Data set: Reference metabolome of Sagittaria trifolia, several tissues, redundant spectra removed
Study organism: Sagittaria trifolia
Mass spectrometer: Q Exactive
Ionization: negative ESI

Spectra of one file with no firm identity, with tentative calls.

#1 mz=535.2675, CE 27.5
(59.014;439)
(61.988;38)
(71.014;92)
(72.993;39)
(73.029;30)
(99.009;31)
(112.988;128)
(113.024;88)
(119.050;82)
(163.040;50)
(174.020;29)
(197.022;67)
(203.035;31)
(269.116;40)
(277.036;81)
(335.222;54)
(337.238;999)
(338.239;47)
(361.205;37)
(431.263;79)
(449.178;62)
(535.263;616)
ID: By mass alone: 119.050 C8H7O-, 113.024 C5H5O3-, 71.014 C3H3O2-, 59.014 C2H3O2-. No confident formula. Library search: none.

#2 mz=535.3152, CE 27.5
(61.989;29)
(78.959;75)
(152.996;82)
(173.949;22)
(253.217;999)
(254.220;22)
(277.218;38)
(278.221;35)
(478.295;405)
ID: Candidate ion formulas, none certain: C25H48N2O8P- (77% of fragment height). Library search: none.

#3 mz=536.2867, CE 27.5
(59.014;999) (C2H3O2-)
(61.988;820)
(71.014;228) (C3H3O2-)
(71.082;173)
(101.024;380) (C4H5O3-)
(133.030;183) (C8H5O2-)
(201.938;239)
(390.193;227) (C21H28NO6-)
ID: Best ion formula, uncertain: C28H42NO9-.

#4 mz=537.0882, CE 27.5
(59.014;75) (C2H3O2-)
(60.993;65) (CHO3-)
(71.014;33)
(88.988;239) (C2HO4-)
(89.025;32)
(131.071;37)
(133.030;87) (C8H5O2-)
(161.025;26)
(173.081;32)
(175.040;32)
(284.032;63)
(285.040;137) (C15H9O6-)
(297.040;223) (C16H9O6-)
(298.049;128) (C16H10O6-•)
(299.055;102)
(311.056;55) (C17H11O6-)
(327.051;539) (C17H11O7-)
(339.050;45)
(339.122;29)
(357.061;387) (C18H13O8-)
(429.083;65) (C21H17O10-)
(447.093;999) (C21H19O11- (C2H2O4 lost))
ID: C23H21O15-; most likely C23H22O15 as [M-H]-. No structure assigned.

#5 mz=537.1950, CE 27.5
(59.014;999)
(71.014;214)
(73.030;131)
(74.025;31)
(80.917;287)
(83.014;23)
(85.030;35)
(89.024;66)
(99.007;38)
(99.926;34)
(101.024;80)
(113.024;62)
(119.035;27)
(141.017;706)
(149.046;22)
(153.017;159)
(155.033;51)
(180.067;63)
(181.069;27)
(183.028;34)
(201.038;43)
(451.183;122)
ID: By mass alone: 113.024 C5H5O3-, 101.024 C4H5O3-, 89.024 C3H5O3-, 73.030 C3H5O2-, 71.014 C3H3O2-, 59.014 C2H3O2-. No confident formula. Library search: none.

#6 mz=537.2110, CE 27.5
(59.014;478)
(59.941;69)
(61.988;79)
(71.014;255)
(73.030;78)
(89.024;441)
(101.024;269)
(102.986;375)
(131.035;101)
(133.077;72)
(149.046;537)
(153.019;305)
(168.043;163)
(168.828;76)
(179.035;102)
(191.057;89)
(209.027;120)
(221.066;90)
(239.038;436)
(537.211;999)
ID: By mass alone: 149.046 C5H9O5-, 131.035 C5H7O4-, 101.024 C4H5O3-, 89.024 C3H5O3-, 73.030 C3H5O2-, 71.014 C3H3O2-, 59.014 C2H3O2-. Possible markers: 89.024 (lactate). No confident formula. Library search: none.

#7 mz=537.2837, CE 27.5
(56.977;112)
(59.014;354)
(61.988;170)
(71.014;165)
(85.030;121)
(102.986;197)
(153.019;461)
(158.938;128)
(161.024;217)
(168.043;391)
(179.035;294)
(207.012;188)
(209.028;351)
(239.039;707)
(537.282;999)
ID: By mass alone: 85.030 C4H5O2-, 71.014 C3H3O2-, 59.014 C2H3O2-. No confident formula. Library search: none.

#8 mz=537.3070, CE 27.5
(59.014;999) (C2H3O2-)
ID: Best ion formula, uncertain: C29H45O9-.

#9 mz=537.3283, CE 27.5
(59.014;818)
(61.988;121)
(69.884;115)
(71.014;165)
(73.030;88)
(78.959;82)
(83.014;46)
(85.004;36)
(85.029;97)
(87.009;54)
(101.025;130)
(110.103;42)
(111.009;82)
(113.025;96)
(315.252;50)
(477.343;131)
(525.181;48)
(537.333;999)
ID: By mass alone: 113.025 C5H5O3-, 111.009 C5H3O3-, 101.025 C4H5O3-, 87.009 C3H3O3-, 85.029 C4H5O2-, 83.014 C4H3O2-, 73.030 C3H5O2-, 71.014 C3H3O2-, 59.014 C2H3O2-. Candidate ion formulas, none certain: C29H50N2O3PS- (82% of fragment height). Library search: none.

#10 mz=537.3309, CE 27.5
(78.959;152) (O3P-)
(152.995;43) (C3H6O5P-)
(168.043;31)
(224.070;73) (C7H15NO5P-)
(255.233;999) (C16H31O2-)
(256.236;25)
(480.310;901) (C23H47NO7P- (C2H3NO lost))
(481.315;34)
(537.331;24) (C25H50N2O8P- (precursor))
ID: C25H50N2O8P-; most likely C25H51N2O8P as [M-H]-. No structure assigned. Class: Glycerophospholipids.
Chance of each structure for C25H51N2O8P [M-H]-: CCCCCCCCCCCCCCCC(=O)OCC(COP(=O)(O)OCCN(C)C)OC(=O)NC (in silico) (0.15); something else (0.85)

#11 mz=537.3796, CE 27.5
(59.014;999) (C2H3O2-)
(78.959;57)
(162.069;287) (C10H10O2-•)
(165.063;34)
(170.036;40)
(177.092;418) (C11H13O2-)
(340.420;36)
(477.359;91) (C29H49O5- (C2H4O2 lost))
ID: Best ion formula, uncertain: C31H53O7-.

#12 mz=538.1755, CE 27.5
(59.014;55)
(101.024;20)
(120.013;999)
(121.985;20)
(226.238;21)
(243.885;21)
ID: Candidate ion formulas, none certain: C25H32NO10S- (71% of fragment height). If right, neutral C25H33NO10S, [M-H]-. If C25H32NO10S-: assigned ions: 120.013 C3H6NO2S-, 59.014 C2H3O2-. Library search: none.

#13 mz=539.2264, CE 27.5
(59.014;676) (C2H3O2-)
(61.988;323)
(71.014;348) (C3H3O2-)
(73.030;135) (C3H5O2-)
(87.009;154) (C3H3O3-)
(89.024;673) (C3H5O3-)
(99.008;222) (C4H3O3-)
(101.024;366) (C4H5O3-)
(120.997;132)
(131.035;135) (C5H7O4-)
(149.046;636) (C5H9O5-)
(217.004;124)
(221.065;113)
(230.774;105)
(416.168;116)
(497.272;138)
(523.722;132)
(537.339;121)
(539.226;999) (C24H40ClO11- (precursor))
ID: Best ion formula, uncertain: C24H40ClO11-.

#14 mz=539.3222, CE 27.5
(59.014;999) (C2H3O2-)
(61.988;21)
(71.014;38)
(84.951;28)
(101.024;36)
(335.223;46) (C20H31O4-)
ID: Best ion formula, uncertain: C29H47O9-.

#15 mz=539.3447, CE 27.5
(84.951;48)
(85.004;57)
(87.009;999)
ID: By mass alone: 87.009 C3H3O3-. Candidate ion formulas, none certain: C29H52N2O3PS- (82% of fragment height); C27H47N4O7- (82% of fragment height). If right, neutral C29H53N2O3PS, [M-H]-. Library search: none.
